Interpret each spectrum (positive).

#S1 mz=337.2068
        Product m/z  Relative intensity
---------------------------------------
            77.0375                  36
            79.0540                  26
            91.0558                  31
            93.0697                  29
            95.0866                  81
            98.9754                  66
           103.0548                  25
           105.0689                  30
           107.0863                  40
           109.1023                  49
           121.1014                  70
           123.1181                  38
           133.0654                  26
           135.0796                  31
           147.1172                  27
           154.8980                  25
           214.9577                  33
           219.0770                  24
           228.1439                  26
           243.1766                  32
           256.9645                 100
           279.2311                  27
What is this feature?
By mass alone: 147.1172 C11H15+, 123.1181 C9H15+, 121.1014 C9H13+, 109.1023 C8H13+, 107.0863 C8H11+, 95.0866 C7H11+, 93.0697 C7H9+, 79.0540 C6H7+. Formula: undetermined. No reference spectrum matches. Retention 5.0 min.

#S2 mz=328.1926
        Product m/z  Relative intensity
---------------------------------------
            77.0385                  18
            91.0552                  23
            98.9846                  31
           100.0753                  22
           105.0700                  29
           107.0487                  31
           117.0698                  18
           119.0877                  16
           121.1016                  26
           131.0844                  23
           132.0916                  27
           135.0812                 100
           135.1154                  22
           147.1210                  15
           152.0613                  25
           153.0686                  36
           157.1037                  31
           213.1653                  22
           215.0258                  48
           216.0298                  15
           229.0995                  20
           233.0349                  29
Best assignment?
Tentative composition C20H26NO3+. Retention 5.0 min.

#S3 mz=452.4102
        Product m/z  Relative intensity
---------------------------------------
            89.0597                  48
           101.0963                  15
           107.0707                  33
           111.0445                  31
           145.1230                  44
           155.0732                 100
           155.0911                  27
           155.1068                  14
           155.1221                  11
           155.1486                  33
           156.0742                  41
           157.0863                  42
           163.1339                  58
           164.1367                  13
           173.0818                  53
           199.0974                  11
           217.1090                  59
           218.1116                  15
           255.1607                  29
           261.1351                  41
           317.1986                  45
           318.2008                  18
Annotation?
By mass alone: 163.1339 C8H19O3+, 107.0707 C4H11O3+, 89.0597 C4H9O2+. Formula: undetermined. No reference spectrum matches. The spectrum may be mixed. Retention 5.1 min.

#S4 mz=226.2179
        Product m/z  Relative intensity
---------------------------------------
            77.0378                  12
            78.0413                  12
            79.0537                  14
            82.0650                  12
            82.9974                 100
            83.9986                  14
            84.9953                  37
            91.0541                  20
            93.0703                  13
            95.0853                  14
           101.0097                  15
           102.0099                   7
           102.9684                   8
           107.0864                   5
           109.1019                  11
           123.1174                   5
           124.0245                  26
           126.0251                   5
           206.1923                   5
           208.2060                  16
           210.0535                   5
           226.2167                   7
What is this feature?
Neutral losses: H2O to 208.2060. Tentative composition C14H28NO+. The call may need more than this one scan. Much of the strong signal is not assigned to this ion. Retention 4.9 min.

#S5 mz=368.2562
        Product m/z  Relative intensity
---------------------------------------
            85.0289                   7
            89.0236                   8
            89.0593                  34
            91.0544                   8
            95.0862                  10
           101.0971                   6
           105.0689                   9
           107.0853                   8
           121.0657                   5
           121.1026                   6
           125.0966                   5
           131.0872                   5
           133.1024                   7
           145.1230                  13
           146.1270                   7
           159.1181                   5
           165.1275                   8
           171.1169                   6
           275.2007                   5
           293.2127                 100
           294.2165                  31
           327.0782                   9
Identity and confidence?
By mass alone: 171.1169 C13H15+, 133.1024 C10H13+, 107.0853 C8H11+, 95.0862 C7H11+, 91.0544 C7H7+, 89.0593 C4H9O2+, 89.0236 C3H5O3+, 85.0289 C4H5O2+. Formula: undetermined. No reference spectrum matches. Retention 4.7 min.

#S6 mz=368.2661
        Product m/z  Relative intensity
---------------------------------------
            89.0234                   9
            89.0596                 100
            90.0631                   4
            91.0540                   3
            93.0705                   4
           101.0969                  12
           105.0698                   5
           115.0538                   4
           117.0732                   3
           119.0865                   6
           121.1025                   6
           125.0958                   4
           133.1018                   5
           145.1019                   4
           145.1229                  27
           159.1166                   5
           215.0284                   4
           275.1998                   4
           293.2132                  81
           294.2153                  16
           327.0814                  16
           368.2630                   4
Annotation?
Tentative composition C17H38NO7+. The call may need more than this one scan. Retention 4.7 min.

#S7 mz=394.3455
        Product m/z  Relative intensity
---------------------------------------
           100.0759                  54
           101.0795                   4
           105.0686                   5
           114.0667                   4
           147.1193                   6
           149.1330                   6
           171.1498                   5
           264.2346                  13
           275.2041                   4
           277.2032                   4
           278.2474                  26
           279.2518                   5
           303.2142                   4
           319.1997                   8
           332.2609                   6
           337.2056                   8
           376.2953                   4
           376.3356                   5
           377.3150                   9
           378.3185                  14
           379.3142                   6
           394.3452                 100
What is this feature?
By mass alone: 149.1330 C11H17+. Ranked ion formulas (unconfirmed): C23H44N3O2+ (score 0.93, explains 49%). If right, neutral C23H43N3O2, [M+H]+. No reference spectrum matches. Retention 5.0 min.

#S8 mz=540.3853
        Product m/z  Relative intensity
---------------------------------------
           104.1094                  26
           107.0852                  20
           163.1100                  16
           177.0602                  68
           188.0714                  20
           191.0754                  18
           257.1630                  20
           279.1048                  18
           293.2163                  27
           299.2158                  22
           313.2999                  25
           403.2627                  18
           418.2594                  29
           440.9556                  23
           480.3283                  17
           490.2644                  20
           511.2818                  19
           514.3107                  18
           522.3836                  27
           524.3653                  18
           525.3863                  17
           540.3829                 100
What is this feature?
By mass alone: 107.0852 C8H11+. Formula: undetermined. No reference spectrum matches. Retention 4.7 min.

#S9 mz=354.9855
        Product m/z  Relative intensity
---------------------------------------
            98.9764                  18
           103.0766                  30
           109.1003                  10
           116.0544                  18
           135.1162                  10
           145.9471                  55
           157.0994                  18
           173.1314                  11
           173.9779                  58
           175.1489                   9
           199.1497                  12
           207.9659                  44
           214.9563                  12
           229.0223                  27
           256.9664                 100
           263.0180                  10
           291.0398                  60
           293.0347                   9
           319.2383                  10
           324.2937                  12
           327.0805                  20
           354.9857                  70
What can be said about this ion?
By mass alone: 103.0766 C5H11O2+. Formula: undetermined. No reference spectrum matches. The spectrum may be mixed. Retention 4.9 min.

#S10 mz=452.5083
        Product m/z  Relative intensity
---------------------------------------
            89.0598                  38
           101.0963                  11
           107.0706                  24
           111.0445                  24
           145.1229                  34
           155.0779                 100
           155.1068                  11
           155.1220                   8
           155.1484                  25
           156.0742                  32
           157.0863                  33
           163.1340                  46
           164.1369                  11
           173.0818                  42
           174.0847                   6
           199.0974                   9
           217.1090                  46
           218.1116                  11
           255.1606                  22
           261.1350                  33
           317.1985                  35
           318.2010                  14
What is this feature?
By mass alone: 163.1340 C8H19O3+, 107.0706 C4H11O3+, 89.0598 C4H9O2+. Formula: undetermined. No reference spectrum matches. The spectrum may be mixed. Retention 5.1 min.

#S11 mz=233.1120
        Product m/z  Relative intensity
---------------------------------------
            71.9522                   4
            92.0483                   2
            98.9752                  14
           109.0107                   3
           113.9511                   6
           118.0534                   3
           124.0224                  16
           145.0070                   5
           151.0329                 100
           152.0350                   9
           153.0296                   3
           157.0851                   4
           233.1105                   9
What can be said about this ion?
[M+H]+ of C13H16N2S; best candidate, uncertain: N-Cyclohexyl-1,3-benzothiazol-2-amine, c1ccc2sc(NC3CCCCC3)nc2c1. The call may need more than this one scan. Retention 4.7 min.
Candidates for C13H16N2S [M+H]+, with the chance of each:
N-Cyclohexyl-1,3-benzothiazol-2-amine, c1ccc2sc(NC3CCCCC3)nc2c1: 51%
something else: 49%

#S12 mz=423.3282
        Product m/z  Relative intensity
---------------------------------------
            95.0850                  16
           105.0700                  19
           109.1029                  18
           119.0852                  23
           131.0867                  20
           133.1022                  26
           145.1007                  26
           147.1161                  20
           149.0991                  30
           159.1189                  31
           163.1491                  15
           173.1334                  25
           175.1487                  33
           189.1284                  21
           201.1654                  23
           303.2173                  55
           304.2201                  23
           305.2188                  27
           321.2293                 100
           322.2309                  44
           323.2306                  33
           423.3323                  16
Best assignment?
Tentative composition C29H43O2+. Retention 4.9 min.

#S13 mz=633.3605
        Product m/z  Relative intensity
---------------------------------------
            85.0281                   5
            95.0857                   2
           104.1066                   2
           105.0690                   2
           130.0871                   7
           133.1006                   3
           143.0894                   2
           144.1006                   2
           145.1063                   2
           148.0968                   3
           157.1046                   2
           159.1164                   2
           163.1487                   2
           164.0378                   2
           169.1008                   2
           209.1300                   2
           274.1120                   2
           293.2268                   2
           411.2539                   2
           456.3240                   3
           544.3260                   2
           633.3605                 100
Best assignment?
By mass alone: 163.1487 C12H19+, 148.0968 C6H14NO3+, 130.0871 C6H12NO2+, 104.1066 C5H14NO+, 95.0857 C7H11+, 85.0281 C4H5O2+. Formula: undetermined. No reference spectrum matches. Retention 4.8 min.

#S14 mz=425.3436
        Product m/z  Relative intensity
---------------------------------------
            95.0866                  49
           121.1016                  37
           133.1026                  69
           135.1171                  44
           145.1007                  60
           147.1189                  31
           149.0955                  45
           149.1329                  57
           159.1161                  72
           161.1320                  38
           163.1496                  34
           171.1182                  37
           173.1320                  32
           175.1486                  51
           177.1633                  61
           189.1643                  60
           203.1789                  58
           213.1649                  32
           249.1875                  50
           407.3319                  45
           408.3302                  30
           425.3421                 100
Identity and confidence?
Neutral losses: H2O to 407.3319. The ion is C29H45O2+. Retention 4.8 min.

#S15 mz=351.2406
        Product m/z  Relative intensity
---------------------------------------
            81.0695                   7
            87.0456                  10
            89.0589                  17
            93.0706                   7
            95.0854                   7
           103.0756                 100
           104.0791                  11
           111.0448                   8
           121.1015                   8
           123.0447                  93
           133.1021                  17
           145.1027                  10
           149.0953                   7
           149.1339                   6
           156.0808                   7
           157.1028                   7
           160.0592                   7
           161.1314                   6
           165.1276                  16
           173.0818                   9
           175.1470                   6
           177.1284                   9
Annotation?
By mass alone: 156.0808 C11H10N+, 145.1027 C11H13+, 133.1021 C10H13+, 121.1015 C9H13+, 111.0448 C6H7O2+, 95.0854 C7H11+, 93.0706 C7H9+, 81.0695 C6H9+. Formula: undetermined. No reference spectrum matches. Retention 4.8 min.

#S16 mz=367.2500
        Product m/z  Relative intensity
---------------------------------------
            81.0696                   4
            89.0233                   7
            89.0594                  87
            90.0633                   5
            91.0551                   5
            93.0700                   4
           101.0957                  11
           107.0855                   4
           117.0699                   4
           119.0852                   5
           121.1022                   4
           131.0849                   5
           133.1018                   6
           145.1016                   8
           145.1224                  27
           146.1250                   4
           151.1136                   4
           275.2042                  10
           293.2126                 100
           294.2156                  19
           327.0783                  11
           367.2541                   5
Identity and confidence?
Tentative composition C21H35O5+. A better scan would help confirm this. Retention 4.7 min.
Candidates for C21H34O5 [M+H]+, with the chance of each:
Cortolone, CC12CCC(O)CC1CCC1C2C(=O)CC2(C)C1CCC2(O)C(O)CO: 15%
something else: 85%

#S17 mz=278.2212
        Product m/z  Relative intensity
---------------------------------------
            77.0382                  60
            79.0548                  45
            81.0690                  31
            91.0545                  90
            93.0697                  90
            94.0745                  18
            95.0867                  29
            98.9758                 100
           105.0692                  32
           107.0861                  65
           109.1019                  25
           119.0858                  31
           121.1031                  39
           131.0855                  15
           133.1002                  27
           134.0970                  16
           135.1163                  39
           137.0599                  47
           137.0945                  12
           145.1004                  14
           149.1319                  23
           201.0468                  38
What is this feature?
The ion is C18H29O2+. The selected precursor is its M+1 isotope peak. Retention 4.7 min.

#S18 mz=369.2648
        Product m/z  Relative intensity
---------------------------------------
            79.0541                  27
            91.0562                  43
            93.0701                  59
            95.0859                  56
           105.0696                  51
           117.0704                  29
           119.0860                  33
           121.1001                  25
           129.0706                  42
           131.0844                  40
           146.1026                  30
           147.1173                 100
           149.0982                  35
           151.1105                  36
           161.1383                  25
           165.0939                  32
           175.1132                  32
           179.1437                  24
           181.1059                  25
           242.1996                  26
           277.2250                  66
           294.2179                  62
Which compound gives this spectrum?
Tentative composition C21H37O5+. Retention 4.6 min.

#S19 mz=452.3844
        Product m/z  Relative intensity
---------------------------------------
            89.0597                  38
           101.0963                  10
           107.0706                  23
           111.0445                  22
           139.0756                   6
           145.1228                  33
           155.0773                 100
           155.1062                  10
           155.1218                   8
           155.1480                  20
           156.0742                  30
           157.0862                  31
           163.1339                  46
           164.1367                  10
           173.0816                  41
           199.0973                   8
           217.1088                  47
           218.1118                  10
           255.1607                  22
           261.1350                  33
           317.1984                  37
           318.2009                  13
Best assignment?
By mass alone: 163.1339 C8H19O3+, 107.0706 C4H11O3+, 89.0597 C4H9O2+. Formula: undetermined. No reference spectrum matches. The spectrum may be mixed. Retention 5.1 min.

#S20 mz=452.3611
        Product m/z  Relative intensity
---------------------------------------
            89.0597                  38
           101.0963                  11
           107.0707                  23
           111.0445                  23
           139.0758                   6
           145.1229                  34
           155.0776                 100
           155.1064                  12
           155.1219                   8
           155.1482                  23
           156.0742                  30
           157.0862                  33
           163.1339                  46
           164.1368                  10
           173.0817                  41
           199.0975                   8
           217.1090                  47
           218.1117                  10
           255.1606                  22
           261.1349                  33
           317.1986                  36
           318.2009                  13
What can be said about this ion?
By mass alone: 163.1339 C8H19O3+, 107.0707 C4H11O3+, 89.0597 C4H9O2+. Formula: undetermined. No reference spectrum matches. The spectrum may be mixed. Retention 5.1 min.

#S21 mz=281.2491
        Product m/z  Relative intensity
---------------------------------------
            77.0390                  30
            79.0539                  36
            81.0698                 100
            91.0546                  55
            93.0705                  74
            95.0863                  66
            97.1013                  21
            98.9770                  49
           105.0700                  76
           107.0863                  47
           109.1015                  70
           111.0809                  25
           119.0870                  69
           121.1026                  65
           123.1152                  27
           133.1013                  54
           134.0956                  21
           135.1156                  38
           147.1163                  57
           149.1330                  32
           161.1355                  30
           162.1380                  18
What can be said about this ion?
A weak lead: FA 18:2, C18H32O2, [M+H]+. Retention 4.9 min.

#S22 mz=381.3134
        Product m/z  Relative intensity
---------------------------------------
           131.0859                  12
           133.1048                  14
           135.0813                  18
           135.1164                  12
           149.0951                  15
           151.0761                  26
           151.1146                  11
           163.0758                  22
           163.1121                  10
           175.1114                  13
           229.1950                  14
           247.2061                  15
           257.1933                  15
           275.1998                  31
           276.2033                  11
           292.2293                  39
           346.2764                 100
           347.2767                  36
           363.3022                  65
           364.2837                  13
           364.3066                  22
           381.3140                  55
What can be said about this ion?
Neutral losses: H2O to 363.3022, H2O + NH3 to 346.2764. Tentative composition C22H41N2O3+. Retention 4.9 min.
